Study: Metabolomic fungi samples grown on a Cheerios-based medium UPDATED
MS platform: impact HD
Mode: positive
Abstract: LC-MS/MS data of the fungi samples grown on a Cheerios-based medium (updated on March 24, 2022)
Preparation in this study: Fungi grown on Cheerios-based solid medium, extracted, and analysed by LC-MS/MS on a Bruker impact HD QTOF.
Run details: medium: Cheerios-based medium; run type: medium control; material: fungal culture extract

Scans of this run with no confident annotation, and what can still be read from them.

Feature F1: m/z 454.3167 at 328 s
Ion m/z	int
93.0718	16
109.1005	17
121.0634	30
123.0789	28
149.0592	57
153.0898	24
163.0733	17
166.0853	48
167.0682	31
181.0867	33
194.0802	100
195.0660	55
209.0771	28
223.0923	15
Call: Ion formula probably C26H40N5O2+. (p = 0.58).
Peak assignments: 195.0660: C11H7N4+; 167.0682: C7H9N3O2+•; 166.0853: C9H12NO2+; 163.0733: C8H9N3O+•; 153.0898: C9H13O2+; 149.0592: C9H9O2+; 123.0789: C6H9N3+•; 121.0634: C8H9O+; 109.1005: C8H13+

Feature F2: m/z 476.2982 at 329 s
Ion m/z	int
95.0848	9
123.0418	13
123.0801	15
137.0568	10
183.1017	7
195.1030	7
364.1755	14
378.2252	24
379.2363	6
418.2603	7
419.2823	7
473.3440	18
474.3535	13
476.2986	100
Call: Ion formula probably C25H43NNaO6+. (p = 0.53).
Peak assignments: 476.2986: C25H43NNaO6+ (precursor); 195.1030: C14H13N+•; 183.1017: C10H15O3+; 123.0801: C8H11O+; 95.0848: C7H11+

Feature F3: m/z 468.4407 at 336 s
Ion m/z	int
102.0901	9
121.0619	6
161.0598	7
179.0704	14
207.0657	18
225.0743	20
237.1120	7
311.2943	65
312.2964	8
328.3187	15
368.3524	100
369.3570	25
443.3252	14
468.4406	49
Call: Ion formula probably C29H58NO3+. (p = 0.89).
Peak assignments: 468.4406: C29H58NO3+ (precursor); 368.3524: C23H46NO2+; 328.3187: C20H42NO2+; 311.2943: C20H39O2+; 102.0901: C5H12NO+
Candidates for C29H57NO3 [M+H]+, with the chance of each: CCCCCCCCCCCCCCCCCC(=O)OCCN1C(C)(C)CC(O)CC1(C)C, p=0.15; none of these, p=0.85

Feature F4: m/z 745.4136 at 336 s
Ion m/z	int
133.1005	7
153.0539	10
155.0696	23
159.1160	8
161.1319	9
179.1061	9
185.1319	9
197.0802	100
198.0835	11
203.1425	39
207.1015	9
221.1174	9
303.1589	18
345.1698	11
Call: Low-mass fragments fit 161.1319 C12H17+, 159.1160 C12H15+, 155.0696 C8H11O3+, 153.0539 C8H9O3+, 133.1005 C10H13+.

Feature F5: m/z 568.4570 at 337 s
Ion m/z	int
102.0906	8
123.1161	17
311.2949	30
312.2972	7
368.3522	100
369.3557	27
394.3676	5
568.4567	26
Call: Likely formula C33H61NO6 ([M+H]+, ion C33H62NO6+). (p = 0.85).
Peak assignments: 568.4567: C33H62NO6+ (precursor); 394.3676: C25H48NO2+; 368.3522: C23H46NO2+; 123.1161: C9H15+; 102.0906: C5H12NO+
Candidates for C33H61NO6 [M+H]+, with the chance of each: CCCCCCCCCCCCCCCCCC(=O)OCCN1C(C)(C)CC(OC(=O)CCC(=O)O)CC1(C)C (in silico), p=0.21; none of these, p=0.79

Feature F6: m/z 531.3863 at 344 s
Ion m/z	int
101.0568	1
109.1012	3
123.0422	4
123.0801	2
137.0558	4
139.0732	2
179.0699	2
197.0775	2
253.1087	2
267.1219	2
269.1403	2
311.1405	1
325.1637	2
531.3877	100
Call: Low-mass fragments fit 123.0801 C8H11O+, 109.1012 C8H13+.

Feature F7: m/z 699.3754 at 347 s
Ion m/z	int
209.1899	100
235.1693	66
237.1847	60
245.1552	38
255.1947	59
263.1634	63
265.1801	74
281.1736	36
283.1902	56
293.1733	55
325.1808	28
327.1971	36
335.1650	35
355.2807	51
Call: No confident match or formula.

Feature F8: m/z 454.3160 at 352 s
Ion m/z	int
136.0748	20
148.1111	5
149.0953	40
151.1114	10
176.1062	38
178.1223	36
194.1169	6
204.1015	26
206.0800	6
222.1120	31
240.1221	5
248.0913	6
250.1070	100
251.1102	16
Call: Ion formula probably C25H44NO6+. This ion alone may not settle the call. (p = 0.80).
Peak assignments: 248.0913: C13H14NO4+; 240.1221: C12H18NO4+; 222.1120: C12H16NO3+; 206.0800: C11H12NO3+; 204.1015: C12H14NO2+; 194.1169: C11H16NO2+; 178.1223: C11H16NO+; 176.1062: C11H14NO+; 151.1114: C10H15O+; 149.0953: C10H13O+; 148.1111: C10H14N+; 136.0748: C8H10NO+

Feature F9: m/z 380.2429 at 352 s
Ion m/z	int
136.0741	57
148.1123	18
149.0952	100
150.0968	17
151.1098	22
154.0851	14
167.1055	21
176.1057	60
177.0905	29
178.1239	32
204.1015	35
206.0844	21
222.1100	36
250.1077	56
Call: Not annotated.

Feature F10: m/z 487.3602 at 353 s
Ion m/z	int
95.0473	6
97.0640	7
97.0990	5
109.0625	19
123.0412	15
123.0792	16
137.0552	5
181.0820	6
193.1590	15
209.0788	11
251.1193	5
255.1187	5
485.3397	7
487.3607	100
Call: Unassigned.

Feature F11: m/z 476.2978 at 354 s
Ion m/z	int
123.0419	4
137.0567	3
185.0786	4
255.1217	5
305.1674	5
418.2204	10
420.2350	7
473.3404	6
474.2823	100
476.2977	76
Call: Ion formula probably C25H43NNaO6+. A better scan would help confirm this.

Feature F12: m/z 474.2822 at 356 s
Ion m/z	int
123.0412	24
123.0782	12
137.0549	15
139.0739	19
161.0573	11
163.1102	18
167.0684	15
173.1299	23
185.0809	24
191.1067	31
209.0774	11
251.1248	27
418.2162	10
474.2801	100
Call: Not annotated.

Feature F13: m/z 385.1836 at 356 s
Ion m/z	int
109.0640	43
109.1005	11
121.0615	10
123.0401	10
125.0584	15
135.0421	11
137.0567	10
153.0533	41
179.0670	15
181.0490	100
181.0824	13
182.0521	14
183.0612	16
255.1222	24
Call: Low-mass fragments fit 109.1005 C8H13+.

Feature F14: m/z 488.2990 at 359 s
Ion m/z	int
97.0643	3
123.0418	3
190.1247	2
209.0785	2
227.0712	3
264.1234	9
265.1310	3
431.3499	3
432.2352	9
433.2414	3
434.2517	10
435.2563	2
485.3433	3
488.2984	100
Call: Ion formula probably C26H43NNaO6+. A better scan would help confirm this.

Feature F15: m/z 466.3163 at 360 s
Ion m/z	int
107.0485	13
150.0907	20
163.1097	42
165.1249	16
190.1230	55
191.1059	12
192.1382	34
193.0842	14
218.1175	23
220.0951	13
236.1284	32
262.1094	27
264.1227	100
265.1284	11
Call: Ion formula probably C26H44NO6+. A better scan would help confirm this. (p = 0.80).
Peak assignments: 264.1227: C14H18NO4+; 220.0951: C12H14NO3+; 218.1175: C13H16NO2+; 193.0842: C11H13O3+; 192.1382: C12H18NO+; 191.1059: C12H15O2+; 150.0907: C9H12NO+; 107.0485: C7H7O+

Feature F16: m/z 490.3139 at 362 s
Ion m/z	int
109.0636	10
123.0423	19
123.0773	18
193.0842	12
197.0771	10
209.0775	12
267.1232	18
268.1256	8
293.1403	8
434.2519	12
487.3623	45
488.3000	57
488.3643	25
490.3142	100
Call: Unassigned.

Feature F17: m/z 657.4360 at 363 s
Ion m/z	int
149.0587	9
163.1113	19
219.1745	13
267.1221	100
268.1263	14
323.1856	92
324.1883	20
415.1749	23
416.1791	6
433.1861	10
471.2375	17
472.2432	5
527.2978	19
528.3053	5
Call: Tentatively CC(C)(C)c1cc(CCC(=O)OCC(CO)(CO)COC(=O)CCc2cc(C(C)(C)C)c(O)c(C(C)(C)C)c2)cc(C(C)(C)C)c1O (C39H60O8, [M+H]+). Class: Benzene and substituted derivatives. (p = 0.65).
Peak assignments: 527.2978: C31H43O7+; 471.2375: C27H35O7+; 415.1749: C23H27O7+; 267.1221: C14H19O5+; 219.1745: C15H23O+; 163.1113: C11H15O+; 149.0587: C9H9O2+
Candidates for C39H60O8 [M+H]+, with the chance of each: CC(C)(C)c1cc(CCC(=O)OCC(CO)(CO)COC(=O)CCc2cc(C(C)(C)C)c(O)c(C(C)(C)C)c2)cc(C(C)(C)C)c1O, p=0.65; CC(C)(C)c1cc(CCC(=O)OCC(C)(COC(=O)CCc2cc(C(C)(C)C)c(O)c(C(C)(C)C)c2)C(O)O)cc(C(C)(C)C)c1O, p=0.07; none of these, p=0.28

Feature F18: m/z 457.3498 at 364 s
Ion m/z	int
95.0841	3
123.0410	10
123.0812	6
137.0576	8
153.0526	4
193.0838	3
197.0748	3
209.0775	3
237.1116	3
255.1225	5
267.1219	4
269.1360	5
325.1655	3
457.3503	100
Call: Unknown.

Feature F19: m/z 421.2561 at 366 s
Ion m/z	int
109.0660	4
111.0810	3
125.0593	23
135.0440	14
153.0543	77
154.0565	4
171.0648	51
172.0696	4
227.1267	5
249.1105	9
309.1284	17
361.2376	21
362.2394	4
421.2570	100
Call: Low-mass fragments fit 153.0543 C8H9O3+, 125.0593 C7H9O2+.

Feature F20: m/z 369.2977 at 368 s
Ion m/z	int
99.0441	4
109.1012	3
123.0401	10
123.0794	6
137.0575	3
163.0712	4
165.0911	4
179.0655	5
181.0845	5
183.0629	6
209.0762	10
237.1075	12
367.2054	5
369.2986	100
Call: Low-mass fragments fit 165.0911 C10H13O2+, 109.1012 C8H13+, 99.0441 C5H7O2+.

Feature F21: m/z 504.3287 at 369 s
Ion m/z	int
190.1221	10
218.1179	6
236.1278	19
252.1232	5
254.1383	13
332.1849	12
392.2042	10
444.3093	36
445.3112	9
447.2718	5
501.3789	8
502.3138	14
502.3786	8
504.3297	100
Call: Ion formula probably C27H47NNaO6+. (p = 0.54).
Peak assignments: 504.3297: C27H47NNaO6+ (precursor); 447.2718: C24H40NaO6+ (C3H7N lost); 444.3093: C27H42NO4+ (H5NaO2 lost); 392.2042: C19H31NNaO6+; 254.1383: C13H20NO4+; 252.1232: C13H18NO4+; 236.1278: C13H18NO3+; 190.1221: C12H16NO+

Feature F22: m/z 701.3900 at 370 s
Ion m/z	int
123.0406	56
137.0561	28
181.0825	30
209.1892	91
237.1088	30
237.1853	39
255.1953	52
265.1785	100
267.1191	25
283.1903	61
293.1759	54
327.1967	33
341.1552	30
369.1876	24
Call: Formula candidates: C38H52F3N4O5+, score 0.22.

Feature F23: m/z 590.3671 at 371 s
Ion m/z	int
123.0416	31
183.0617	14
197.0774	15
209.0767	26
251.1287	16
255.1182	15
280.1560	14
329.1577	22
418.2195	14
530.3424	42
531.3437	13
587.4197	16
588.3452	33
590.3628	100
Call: Mass differences fit C2H4O2 to 530.3424.

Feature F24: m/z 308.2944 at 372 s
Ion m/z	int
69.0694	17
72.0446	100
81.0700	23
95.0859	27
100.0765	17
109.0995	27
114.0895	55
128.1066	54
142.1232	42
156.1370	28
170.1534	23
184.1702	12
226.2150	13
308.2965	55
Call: Low-mass fragments fit 170.1534 C10H20NO+, 128.1066 C7H14NO+, 95.0859 C7H11+, 81.0700 C6H9+, 72.0446 C3H6NO+, 69.0694 C5H9+.

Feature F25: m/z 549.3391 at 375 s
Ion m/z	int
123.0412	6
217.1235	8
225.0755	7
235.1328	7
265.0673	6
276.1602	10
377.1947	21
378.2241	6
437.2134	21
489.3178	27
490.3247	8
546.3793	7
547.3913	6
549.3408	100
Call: Ion formula probably C29H50NaO8+. (p = 0.54).
Peak assignments: 549.3408: C29H50NaO8+ (precursor); 490.3247: C27H47NaO6+•; 489.3178: C27H46NaO6+ (C2H4O2 lost); 437.2134: C21H34NaO8+; 265.0673: C11H14NaO6+; 235.1328: C14H19O3+; 225.0755: C11H13O5+

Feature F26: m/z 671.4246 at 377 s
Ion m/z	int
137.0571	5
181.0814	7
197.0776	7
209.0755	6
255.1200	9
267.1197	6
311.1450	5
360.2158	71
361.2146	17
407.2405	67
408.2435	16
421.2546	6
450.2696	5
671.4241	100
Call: Formula candidates: C36H60N2NaO8+, score 0.12.

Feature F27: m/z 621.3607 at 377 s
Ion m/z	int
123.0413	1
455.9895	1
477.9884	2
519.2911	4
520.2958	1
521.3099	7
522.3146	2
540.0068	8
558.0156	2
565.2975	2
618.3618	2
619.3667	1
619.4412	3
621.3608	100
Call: Mass differences fit C4H8 to 565.2975.

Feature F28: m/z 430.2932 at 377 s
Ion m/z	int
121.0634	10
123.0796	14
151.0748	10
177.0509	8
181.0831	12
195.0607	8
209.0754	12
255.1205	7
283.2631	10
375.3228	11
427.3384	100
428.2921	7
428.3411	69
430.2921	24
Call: Ion formula probably C26H40NO4+. A better scan would help confirm this. Some main peaks are unassigned, so the spectrum may be mixed.

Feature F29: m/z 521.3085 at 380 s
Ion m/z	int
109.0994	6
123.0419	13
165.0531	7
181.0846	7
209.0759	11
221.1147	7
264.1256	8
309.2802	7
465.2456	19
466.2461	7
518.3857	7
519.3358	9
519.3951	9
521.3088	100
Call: Ion formula C27H46NaO8+; adduct and structure open. A better scan would help confirm this.
